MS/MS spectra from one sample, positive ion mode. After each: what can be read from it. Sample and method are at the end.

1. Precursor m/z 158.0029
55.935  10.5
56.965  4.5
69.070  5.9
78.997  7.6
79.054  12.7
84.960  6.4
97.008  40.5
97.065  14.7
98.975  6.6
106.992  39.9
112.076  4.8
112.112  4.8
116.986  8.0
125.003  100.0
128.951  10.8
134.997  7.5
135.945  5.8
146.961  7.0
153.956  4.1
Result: Unassigned. RT 135 s.

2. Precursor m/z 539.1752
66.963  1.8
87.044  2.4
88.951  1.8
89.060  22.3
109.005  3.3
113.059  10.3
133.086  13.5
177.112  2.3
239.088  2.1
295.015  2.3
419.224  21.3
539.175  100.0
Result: Low-mass fragments fit 89.060 C4H9O2+, 87.044 C4H7O2+. Possible markers: 89.060 (polyethylene glycol unit). RT 134 s.

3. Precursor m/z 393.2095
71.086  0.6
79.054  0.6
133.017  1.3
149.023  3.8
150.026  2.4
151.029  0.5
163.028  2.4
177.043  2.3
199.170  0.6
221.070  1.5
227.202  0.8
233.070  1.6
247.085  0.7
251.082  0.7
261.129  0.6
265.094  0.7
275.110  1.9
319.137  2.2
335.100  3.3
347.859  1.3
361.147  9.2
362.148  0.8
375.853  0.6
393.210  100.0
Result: Ion formula probably C16H34NaO9+. A better scan would help confirm this. RT 134 s.

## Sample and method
Sample origin: Homo sapiens
Acquired on: Q Exactive
Study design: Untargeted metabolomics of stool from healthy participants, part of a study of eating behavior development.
Method: C18 RP-UHPLC, Q Exactive, positive mode
Material: stool
Extract: ethanol-water (9:1)
Clinical group: healthy
Project: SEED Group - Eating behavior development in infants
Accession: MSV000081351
